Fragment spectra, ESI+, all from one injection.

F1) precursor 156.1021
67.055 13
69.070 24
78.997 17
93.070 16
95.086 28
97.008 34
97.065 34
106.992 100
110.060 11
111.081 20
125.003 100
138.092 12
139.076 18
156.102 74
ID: Likely formula C8H13NO2 ([M+H]+, ion C8H14NO2+). Elutes at 155 s.

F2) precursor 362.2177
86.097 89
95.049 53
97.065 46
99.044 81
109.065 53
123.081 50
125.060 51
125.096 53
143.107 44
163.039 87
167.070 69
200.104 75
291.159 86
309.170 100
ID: Ion formula probably C17H32NO7+. Elutes at 162 s.
Annotated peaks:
- 309.170: C17H25O5+ (loss of 2 H2O + NH3)
- 291.159: C17H23O4+ (loss of H9NO3)
- 167.070: C9H11O3+
- 163.039: C9H7O3+
- 143.107: C8H15O2+
- 125.096: C8H13O+
- 125.060: C7H9O2+
- 123.081: C8H11O+
- 109.065: C7H9O+
- 99.044: C5H7O2+
- 97.065: C6H9O+
- 95.049: C6H7O+

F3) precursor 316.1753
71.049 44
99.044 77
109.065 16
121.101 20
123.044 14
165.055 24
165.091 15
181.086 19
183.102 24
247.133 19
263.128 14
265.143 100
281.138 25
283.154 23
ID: Likely formula C15H22O6 ([M+NH4]+, ion C15H26NO6+). Elutes at 166 s.
Annotated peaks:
- 281.138: C15H21O5+ (loss of H2O + NH3)
- 263.128: C15H19O4+ (loss of 2 H2O + NH3)
- 183.102: C10H15O3+
- 181.086: C10H13O3+
- 165.091: C10H13O2+
- 165.055: C9H9O3+
- 123.044: C7H7O2+
- 121.101: C9H13+
- 109.065: C7H9O+
- 99.044: C5H7O2+
- 71.049: C4H7O+

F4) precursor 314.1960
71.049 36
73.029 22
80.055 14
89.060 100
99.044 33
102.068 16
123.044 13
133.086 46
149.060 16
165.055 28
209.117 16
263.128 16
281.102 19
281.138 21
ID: Likely formula C16H24O5 ([M+NH4]+, ion C16H28NO5+). Elutes at 167 s.
Annotated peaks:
- 209.117: C12H17O3+
- 165.055: C9H9O3+
- 149.060: C9H9O2+
- 133.086: C6H13O3+
- 123.044: C7H7O2+
- 99.044: C5H7O2+
- 89.060: C4H9O2+
- 73.029: C3H5O2+
- 71.049: C4H7O+

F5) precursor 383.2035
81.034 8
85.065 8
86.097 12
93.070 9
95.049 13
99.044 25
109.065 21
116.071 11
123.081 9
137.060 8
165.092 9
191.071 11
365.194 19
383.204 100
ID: Precursor loses H2O to 365.194. Fragments with one fitting formula: 165.092 C10H13O2+, 123.081 C8H11O+, 116.071 C5H10NO2+, 109.065 C7H9O+, 99.044 C5H7O2+, 95.049 C6H7O+, 93.070 C7H9+, 86.097 C5H12N+, 85.065 C5H9O+, 81.034 C5H5O+. Often a marker: 86.097 (leucine or isoleucine immonium); isomers are possible. Elutes at 172 s.

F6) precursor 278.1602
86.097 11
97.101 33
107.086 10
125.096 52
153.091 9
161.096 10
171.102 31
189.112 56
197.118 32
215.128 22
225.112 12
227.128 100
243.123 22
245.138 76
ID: Ion formula probably C12H24NO6+. Elutes at 175 s.
Annotated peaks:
- 243.123: C12H19O5+ (loss of H2O + NH3)
- 225.112: C12H17O4+ (loss of 2 H2O + NH3)
- 215.128: C11H19O4+ (loss of CH5NO2)
- 197.118: C11H17O3+ (loss of CH7NO3)
- 189.112: C9H17O4+ (loss of C3H7NO2)
- 171.102: C9H15O3+
- 161.096: C11H13O+
- 153.091: C9H13O2+
- 125.096: C8H13O+
- 107.086: C8H11+
- 97.101: C7H13+

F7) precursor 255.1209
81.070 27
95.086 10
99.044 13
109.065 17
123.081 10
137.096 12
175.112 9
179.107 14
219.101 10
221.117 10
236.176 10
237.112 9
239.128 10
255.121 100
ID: Fragments with one fitting formula: 123.081 C8H11O+, 99.044 C5H7O2+, 95.086 C7H11+, 81.070 C6H9+. Elutes at 180 s.

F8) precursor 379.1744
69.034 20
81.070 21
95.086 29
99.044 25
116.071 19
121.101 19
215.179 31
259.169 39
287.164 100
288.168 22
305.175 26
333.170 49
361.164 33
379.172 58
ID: Precursor loses H2O to 361.164, CH2O2 to 333.170, C2H2O3 to 305.175. Fragments with one fitting formula: 121.101 C9H13+, 116.071 C5H10NO2+, 99.044 C5H7O2+, 95.086 C7H11+, 81.070 C6H9+, 69.034 C4H5O+. Elutes at 182 s.

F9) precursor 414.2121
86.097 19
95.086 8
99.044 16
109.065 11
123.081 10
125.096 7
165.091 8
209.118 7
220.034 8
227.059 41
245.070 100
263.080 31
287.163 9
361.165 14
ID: Composition C20H32NO8+; not identified further. A better scan would help confirm this. Much of the strong signal is not assigned to this ion. Elutes at 184 s.

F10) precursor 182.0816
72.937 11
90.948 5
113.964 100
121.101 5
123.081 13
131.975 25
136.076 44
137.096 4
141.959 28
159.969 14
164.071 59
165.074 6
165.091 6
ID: Likely formula C9H11NO3 ([M+H]+, ion C9H12NO3+). Much of the strong signal is not assigned to this ion. Elutes at 188 s.

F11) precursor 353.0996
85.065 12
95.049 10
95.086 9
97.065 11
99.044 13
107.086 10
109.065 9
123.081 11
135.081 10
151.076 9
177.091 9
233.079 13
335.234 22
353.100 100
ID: Fragments with one fitting formula: 135.081 C9H11O+, 123.081 C8H11O+, 109.065 C7H9O+, 107.086 C8H11+, 99.044 C5H7O2+, 97.065 C6H9O+, 95.086 C7H11+, 95.049 C6H7O+, 85.065 C5H9O+. Elutes at 191 s.

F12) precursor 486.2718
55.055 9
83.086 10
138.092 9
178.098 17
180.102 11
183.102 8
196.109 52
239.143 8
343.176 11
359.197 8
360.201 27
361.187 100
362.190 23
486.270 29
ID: Fragments with one fitting formula: 138.092 C8H12NO+, 83.086 C6H11+, 55.055 C4H7+. Elutes at 193 s.

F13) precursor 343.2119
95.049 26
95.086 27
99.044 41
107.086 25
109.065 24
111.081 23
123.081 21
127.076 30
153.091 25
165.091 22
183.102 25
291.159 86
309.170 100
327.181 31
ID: Likely formula C18H30O6 ([M+H]+, ion C18H31O6+). Elutes at 194 s.
Annotated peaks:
- 327.181: C17H27O6+ (loss of CH4)
- 309.170: C17H25O5+ (loss of CH6O)
- 291.159: C17H23O4+ (loss of CH8O2)
- 183.102: C10H15O3+
- 165.091: C10H13O2+
- 153.091: C9H13O2+
- 127.076: C7H11O2+
- 123.081: C8H11O+
- 111.081: C7H11O+
- 109.065: C7H9O+
- 107.086: C8H11+
- 99.044: C5H7O2+
- 95.086: C7H11+
- 95.049: C6H7O+

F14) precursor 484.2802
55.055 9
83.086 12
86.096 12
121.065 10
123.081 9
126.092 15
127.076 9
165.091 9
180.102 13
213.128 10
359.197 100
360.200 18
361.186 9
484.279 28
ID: Ion formula probably C27H38N3O5+. A better scan would help confirm this. Elutes at 195 s.
Chance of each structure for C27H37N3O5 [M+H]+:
- CC(=O)NCCCCN(CCCNC(=O)CCc1ccc(O)cc1)C(=O)CCc1ccc(O)cc1: 0.34
- not listed: 0.66
Annotated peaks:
- 484.279: C27H38N3O5+ (precursor)
- 359.197: C20H27N2O4+
- 213.128: C15H17O+
- 180.102: C10H14NO2+
- 165.091: C10H13O2+
- 127.076: C7H11O2+
- 126.092: C7H12NO+
- 123.081: C8H11O+
- 121.065: C8H9O+
- 86.096: C5H12N+
- 83.086: C6H11+
- 55.055: C4H7+

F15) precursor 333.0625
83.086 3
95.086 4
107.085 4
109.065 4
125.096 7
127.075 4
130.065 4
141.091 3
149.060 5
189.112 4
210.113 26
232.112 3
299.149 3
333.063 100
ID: Composition C12H14N4NaO4S+; not identified further. This ion alone may not settle the call. Elutes at 204 s.
Annotated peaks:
- 333.063: C12H14N4NaO4S+ (precursor)
- 149.060: C9H9O2+
- 141.091: C8H13O2+
- 130.065: C9H8N+
- 127.075: C7H11O2+
- 125.096: C8H13O+
- 109.065: C7H9O+
- 107.085: C8H11+
- 95.086: C7H11+
- 83.086: C6H11+

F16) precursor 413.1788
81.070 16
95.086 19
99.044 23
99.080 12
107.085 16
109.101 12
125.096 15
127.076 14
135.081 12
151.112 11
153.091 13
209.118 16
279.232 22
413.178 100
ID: Ion formula probably C18H30NaO9+. This ion alone may not settle the call. Elutes at 208 s.
Annotated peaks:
- 413.178: C18H30NaO9+ (precursor)
- 209.118: C12H17O3+
- 153.091: C9H13O2+
- 151.112: C10H15O+
- 135.081: C9H11O+
- 127.076: C7H11O2+
- 125.096: C8H13O+
- 109.101: C8H13+
- 107.085: C8H11+
- 99.080: C6H11O+
- 99.044: C5H7O2+
- 95.086: C7H11+
- 81.070: C6H9+

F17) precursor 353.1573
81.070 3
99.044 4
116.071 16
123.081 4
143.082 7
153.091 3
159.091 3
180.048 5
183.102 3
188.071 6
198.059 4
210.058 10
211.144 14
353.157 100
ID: Fragments with one fitting formula: 159.091 C10H11N2+, 143.082 C6H11N2O2+, 123.081 C8H11O+, 116.071 C5H10NO2+, 99.044 C5H7O2+, 81.070 C6H9+. Often a marker: 159.091 (tryptophan immonium); isomers are possible. Elutes at 209 s.

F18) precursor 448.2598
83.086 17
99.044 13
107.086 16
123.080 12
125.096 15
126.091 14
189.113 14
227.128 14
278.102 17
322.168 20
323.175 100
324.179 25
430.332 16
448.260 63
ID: Fragments with one fitting formula: 126.091 C7H12NO+, 125.096 C8H13O+, 123.080 C8H11O+, 107.086 C8H11+, 99.044 C5H7O2+, 83.086 C6H11+. Elutes at 211 s.

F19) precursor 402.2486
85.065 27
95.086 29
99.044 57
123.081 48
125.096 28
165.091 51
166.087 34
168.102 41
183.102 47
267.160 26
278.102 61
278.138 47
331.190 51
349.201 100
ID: Ion formula probably C20H36NO7+. Elutes at 212 s.
Annotated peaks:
- 349.201: C20H29O5+ (loss of 2 H2O + NH3)
- 331.190: C20H27O4+ (loss of H9NO3)
- 267.160: C15H23O4+
- 183.102: C10H15O3+
- 168.102: C9H14NO2+
- 166.087: C9H12NO2+
- 165.091: C10H13O2+
- 125.096: C8H13O+
- 123.081: C8H11O+
- 99.044: C5H7O2+
- 95.086: C7H11+
- 85.065: C5H9O+

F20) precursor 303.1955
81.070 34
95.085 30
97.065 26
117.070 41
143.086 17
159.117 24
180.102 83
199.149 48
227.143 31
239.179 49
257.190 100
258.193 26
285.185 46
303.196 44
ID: Likely formula C19H26O3 ([M+H]+, ion C19H27O3+). Elutes at 214 s.
Annotated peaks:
- 303.196: C19H27O3+ (precursor)
- 285.185: C19H25O2+ (loss of H2O)
- 257.190: C18H25O+ (loss of CH2O2)
- 239.179: C18H23+ (loss of CH2O2 + H2O)
- 227.143: C16H19O+ (loss of C3H8O2)
- 199.149: C15H19+
- 159.117: C12H15+
- 143.086: C11H11+
- 117.070: C9H9+
- 97.065: C6H9O+
- 95.085: C7H11+
- 81.070: C6H9+

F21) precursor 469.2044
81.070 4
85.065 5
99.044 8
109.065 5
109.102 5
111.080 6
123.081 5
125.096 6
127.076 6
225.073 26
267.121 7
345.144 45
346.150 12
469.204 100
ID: Composition C21H34NaO10+; not identified further. This ion alone may not settle the call. Elutes at 215 s.
Annotated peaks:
- 469.204: C21H34NaO10+ (precursor)
- 267.121: C12H20NaO5+
- 225.073: C9H14NaO5+
- 127.076: C7H11O2+
- 125.096: C8H13O+
- 123.081: C8H11O+
- 111.080: C7H11O+
- 109.102: C8H13+
- 109.065: C7H9O+
- 99.044: C5H7O2+
- 85.065: C5H9O+
- 81.070: C6H9+

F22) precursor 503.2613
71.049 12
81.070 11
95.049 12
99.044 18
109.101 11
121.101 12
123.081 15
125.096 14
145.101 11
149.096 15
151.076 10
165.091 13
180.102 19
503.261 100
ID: Fragments with one fitting formula: 149.096 C10H13O+, 145.101 C11H13+, 125.096 C8H13O+, 123.081 C8H11O+, 121.101 C9H13+, 109.101 C8H13+, 99.044 C5H7O2+, 95.049 C6H7O+, 81.070 C6H9+, 71.049 C4H7O+. Ranked ion formulas (unconfirmed): C23H39N2O10+ 0.22. Elutes at 216 s.

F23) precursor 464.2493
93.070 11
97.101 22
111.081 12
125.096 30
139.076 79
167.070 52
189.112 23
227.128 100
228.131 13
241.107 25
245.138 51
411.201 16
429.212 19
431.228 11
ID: Ion formula probably C21H38NO10+. Elutes at 217 s.
Annotated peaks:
- 429.212: C21H33O9+ (loss of H2O + NH3)
- 411.201: C21H31O8+ (loss of 2 H2O + NH3)
- 245.138: C12H21O5+
- 241.107: C12H17O5+
- 227.128: C12H19O4+
- 189.112: C9H17O4+
- 167.070: C9H11O3+
- 139.076: C8H11O2+
- 125.096: C8H13O+
- 111.081: C7H11O+
- 97.101: C7H13+
- 93.070: C7H9+

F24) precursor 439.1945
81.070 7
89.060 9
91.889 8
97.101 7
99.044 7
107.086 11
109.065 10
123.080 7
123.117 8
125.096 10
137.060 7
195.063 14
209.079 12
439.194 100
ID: Likely formula C20H32O9 ([M+Na]+, ion C20H32NaO9+). A better scan would help confirm this. Elutes at 220 s.
Annotated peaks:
- 439.194: C20H32NaO9+ (precursor)
- 209.079: C9H14NaO4+
- 195.063: C8H12NaO4+
- 137.060: C8H9O2+
- 125.096: C8H13O+
- 123.117: C9H15+
- 123.080: C8H11O+
- 109.065: C7H9O+
- 107.086: C8H11+
- 99.044: C5H7O2+
- 97.101: C7H13+
- 89.060: C4H9O2+
- 81.070: C6H9+

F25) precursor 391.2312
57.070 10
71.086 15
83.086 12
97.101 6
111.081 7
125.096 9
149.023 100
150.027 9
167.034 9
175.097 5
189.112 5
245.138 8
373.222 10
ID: Ion formula probably C19H35O8+. Elutes at 222 s.
Annotated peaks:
- 373.222: C19H33O7+ (loss of H2O)
- 245.138: C12H21O5+
- 189.112: C9H17O4+
- 175.097: C8H15O4+
- 167.034: C8H7O4+
- 149.023: C8H5O3+
- 125.096: C8H13O+
- 111.081: C7H11O+
- 97.101: C7H13+
- 83.086: C6H11+
- 71.086: C5H11+
- 57.070: C4H9+

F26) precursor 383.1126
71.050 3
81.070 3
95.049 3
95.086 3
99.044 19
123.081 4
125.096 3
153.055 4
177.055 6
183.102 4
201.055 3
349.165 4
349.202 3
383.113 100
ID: Ranked ion formulas (unconfirmed): C21H19O7+ 0.73. Under C21H19O7+: peaks explained: 201.055 C12H9O3+, 177.055 C10H9O3+, 153.055 C8H9O3+, 123.081 C8H11O+, 99.044 C5H7O2+, 95.086 C7H11+, 95.049 C6H7O+, 81.070 C6H9+, 71.050 C4H7O+. Elutes at 224 s.

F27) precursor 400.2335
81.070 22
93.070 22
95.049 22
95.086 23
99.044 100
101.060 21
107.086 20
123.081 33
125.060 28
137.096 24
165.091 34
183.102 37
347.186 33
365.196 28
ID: Likely formula C20H30O7 ([M+NH4]+, ion C20H34NO7+). Elutes at 225 s.
Annotated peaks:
- 365.196: C20H29O6+ (loss of H2O + NH3)
- 347.186: C20H27O5+ (loss of 2 H2O + NH3)
- 183.102: C10H15O3+
- 165.091: C10H13O2+
- 137.096: C9H13O+
- 125.060: C7H9O2+
- 123.081: C8H11O+
- 107.086: C8H11+
- 101.060: C5H9O2+
- 99.044: C5H7O2+
- 95.086: C7H11+
- 95.049: C6H7O+
- 93.070: C7H9+
- 81.070: C6H9+

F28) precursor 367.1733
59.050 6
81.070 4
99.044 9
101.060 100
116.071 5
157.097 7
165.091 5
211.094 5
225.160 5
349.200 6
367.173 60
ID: Ion formula probably C17H28NaO7+. This ion alone may not settle the call. Elutes at 225 s.
Annotated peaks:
- 367.173: C17H28NaO7+ (precursor)
- 211.094: C9H16NaO4+
- 165.091: C10H13O2+
- 101.060: C5H9O2+
- 99.044: C5H7O2+
- 81.070: C6H9+
- 59.050: C3H7O+

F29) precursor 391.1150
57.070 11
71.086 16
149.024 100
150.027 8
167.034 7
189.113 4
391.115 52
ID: Likely formula C21H20O6 ([M+Na]+, ion C21H20NaO6+). Elutes at 234 s.
Chance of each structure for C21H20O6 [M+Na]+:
- curcumin, COc1cc(C=CC(=O)CC(=O)C=Cc2ccc(O)c(OC)c2)ccc1O: 0.18
- not listed: 0.82
Annotated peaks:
- 391.115: C21H20NaO6+ (precursor)
- 167.034: C8H7O4+
- 149.024: C8H5O3+
- 71.086: C5H11+
- 57.070: C4H9+

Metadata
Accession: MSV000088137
